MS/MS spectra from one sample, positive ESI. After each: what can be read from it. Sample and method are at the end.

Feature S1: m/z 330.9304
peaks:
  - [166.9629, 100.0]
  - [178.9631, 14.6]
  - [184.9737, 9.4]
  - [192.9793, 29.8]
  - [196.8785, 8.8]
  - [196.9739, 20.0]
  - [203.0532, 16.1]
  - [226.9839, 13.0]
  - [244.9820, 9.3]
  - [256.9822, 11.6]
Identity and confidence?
Reads as inorganic or metal-containing ion. Estimated probability 0.65. Elutes at 14 s.

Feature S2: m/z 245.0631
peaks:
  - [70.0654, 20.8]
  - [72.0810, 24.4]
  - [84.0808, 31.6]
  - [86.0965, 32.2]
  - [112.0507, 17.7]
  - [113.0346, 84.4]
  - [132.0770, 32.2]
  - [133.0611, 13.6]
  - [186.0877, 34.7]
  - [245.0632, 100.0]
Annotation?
Fragments with one fitting formula: 113.0346 C4H5N2O2+, 112.0507 C4H6N3O+, 70.0654 C4H8N+. Elutes at 19 s.

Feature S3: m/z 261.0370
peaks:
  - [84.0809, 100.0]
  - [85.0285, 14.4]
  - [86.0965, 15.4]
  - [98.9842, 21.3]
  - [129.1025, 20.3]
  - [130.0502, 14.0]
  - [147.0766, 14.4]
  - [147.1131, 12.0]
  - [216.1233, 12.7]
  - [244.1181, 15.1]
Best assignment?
Losses from the precursor: C6H10O5 to 98.9842. Fragments with one fitting formula: 130.0502 C5H8NO3+, 85.0285 C4H5O2+, 84.0809 C5H10N+. Elutes at 20 s.

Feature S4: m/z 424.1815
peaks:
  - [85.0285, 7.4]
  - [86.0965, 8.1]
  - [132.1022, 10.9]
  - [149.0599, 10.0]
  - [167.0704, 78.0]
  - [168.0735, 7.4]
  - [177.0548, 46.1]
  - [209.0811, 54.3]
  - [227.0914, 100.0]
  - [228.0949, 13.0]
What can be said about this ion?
Tentatively COc1cc(C(O)C(CO)OC2OC(CO)C(O)C(O)C2O)cc(OC)c1O or a related isomer (C17H26O11, [M+NH4]+). Estimated probability 0.51. Elutes at 21 s.
Structure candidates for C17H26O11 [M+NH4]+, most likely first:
- COc1cc(C(O)C(O)CO)cc(OC)c1OC1OC(CO)C(O)C(O)C1O 0.15
- COc1cc(C(O)C(CO)OC2OC(CO)C(O)C(O)C2O)cc(OC)c1O 0.13
- COc1cc(C(OC2OC(CO)C(O)C(O)C2O)C(O)CO)cc(OC)c1O 0.12
- COc1cc(C(O)C(O)COC2OC(CO)C(O)C(O)C2O)cc(OC)c1O 0.03
- something else 0.57

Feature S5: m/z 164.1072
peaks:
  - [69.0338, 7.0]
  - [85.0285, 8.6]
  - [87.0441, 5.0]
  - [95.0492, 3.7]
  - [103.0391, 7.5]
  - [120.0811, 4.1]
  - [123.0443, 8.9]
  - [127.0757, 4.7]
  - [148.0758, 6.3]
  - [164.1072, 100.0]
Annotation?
Composition C10H14NO+; not identified further. Estimated probability 0.96. Elutes at 25 s.

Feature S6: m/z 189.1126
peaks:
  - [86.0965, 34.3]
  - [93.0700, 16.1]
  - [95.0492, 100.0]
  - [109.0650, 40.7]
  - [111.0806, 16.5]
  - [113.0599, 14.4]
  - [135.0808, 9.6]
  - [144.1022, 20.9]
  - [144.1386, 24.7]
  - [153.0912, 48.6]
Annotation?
Losses from the precursor: 2 H2O to 153.0912. Fragments with one fitting formula: 144.1022 C7H14NO2+, 113.0599 C6H9O2+, 111.0806 C7H11O+, 86.0965 C5H12N+. Elutes at 26 s.

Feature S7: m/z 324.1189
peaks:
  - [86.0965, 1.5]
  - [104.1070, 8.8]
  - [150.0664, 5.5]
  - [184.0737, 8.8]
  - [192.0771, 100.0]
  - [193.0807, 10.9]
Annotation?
Losses from the precursor: C5H8O4 to 192.0771. Fragments with one fitting formula: 104.1070 C5H14NO+. Tentative formulas, best first: C14H18N3O6+, score 0.85. Top candidate: [M+H]+ of C14H17N3O6. Elutes at 27 s.

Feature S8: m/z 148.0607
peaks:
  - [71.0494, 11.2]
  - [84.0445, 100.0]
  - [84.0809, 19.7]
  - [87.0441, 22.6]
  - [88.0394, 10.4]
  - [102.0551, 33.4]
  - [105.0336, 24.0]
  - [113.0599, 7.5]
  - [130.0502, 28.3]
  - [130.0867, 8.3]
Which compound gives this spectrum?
Losses from the precursor: H2O to 130.0502, CH2O2 to 102.0551, C2H4O2 to 88.0394, CH2O2 + H2O to 84.0445. Assigned ions: 130.0502 C5H8NO3+, 102.0551 C4H8NO2+, 88.0394 C3H6NO2+, 87.0441 C4H7O2+, 84.0445 C4H6NO+, 71.0494 C4H7O+. Tentatively glutamic acid, NC(CCC(=O)O)C(=O)O (C5H9NO4, [M+H]+). Estimated probability 0.63. Elutes at 27 s.
Structure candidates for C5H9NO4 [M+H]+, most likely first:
- glutamic acid, NC(CCC(=O)O)C(=O)O 0.63
- something else 0.37

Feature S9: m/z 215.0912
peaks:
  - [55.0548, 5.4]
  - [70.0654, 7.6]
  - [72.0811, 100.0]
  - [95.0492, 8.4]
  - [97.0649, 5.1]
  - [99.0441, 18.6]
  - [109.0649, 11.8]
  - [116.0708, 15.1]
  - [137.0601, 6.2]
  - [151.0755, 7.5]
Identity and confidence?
Ion C10H15O5+, likely [M+H]+ of C10H14O5; structure open. Much of the strong signal is not assigned to this ion. Elutes at 28 s.

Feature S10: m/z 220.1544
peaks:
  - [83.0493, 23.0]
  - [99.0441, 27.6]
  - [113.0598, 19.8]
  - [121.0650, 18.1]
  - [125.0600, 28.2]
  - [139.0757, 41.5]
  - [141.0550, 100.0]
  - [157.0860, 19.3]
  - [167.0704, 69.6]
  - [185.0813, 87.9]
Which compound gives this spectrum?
Composition C10H22NO4+; not identified further. A better scan would help confirm this. Elutes at 29 s.

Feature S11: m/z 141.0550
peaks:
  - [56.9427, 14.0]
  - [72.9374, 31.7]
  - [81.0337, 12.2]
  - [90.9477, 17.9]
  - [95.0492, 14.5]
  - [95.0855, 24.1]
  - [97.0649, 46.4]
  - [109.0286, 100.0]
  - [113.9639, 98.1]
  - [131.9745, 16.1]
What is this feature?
Losses from the precursor: CH4O to 109.0286, CO2 to 97.0649, CH2O2 to 95.0492, C2H4O2 to 81.0337. Ion C7H9O3+, likely [M+H]+ of C7H8O3; structure open. Elutes at 29 s.

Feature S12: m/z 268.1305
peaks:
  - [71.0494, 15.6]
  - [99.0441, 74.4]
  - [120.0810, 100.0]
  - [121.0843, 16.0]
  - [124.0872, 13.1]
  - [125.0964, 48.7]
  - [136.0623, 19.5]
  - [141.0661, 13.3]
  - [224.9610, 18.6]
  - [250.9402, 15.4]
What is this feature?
Fragments with one fitting formula: 141.0661 C6H9N2O2+, 136.0623 C5H6N5+, 125.0964 C8H13O+, 124.0872 C6H10N3+, 120.0810 C8H10N+, 99.0441 C5H7O2+, 71.0494 C4H7O+. Elutes at 29 s.

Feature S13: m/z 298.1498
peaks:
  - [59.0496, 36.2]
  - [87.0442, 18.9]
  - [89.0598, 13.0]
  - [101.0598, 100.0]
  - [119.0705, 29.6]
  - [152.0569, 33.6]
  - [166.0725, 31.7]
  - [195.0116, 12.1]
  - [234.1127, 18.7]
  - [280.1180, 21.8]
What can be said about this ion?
Ion formula probably C11H24NO8+. A better scan would help confirm this. Estimated probability 0.67. Elutes at 29 s.

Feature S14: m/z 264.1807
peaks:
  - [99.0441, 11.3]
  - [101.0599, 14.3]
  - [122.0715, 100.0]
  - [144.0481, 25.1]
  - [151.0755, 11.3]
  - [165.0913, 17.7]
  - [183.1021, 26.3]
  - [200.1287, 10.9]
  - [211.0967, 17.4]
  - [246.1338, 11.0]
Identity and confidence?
Fragments with one fitting formula: 122.0715 C6H8N3+, 101.0599 C5H9O2+. Elutes at 31 s.

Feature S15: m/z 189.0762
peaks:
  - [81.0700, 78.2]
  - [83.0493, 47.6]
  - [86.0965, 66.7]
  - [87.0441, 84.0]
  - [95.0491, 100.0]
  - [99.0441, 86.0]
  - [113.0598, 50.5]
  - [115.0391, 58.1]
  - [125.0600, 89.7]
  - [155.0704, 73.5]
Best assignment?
Losses from the precursor: CH2O2 + H2O to 125.0600. Fragments with one fitting formula: 155.0704 C8H11O3+, 125.0600 C7H9O2+, 115.0391 C5H7O3+, 113.0598 C6H9O2+, 99.0441 C5H7O2+, 95.0491 C6H7O+, 87.0441 C4H7O2+, 81.0700 C6H9+. Elutes at 32 s.

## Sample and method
Organism or sample type: Homo sapiens
Acquired on: Q Exactive
Study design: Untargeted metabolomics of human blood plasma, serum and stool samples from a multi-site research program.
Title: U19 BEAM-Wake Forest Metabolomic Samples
Keywords: Serum, Plasma, Fecal
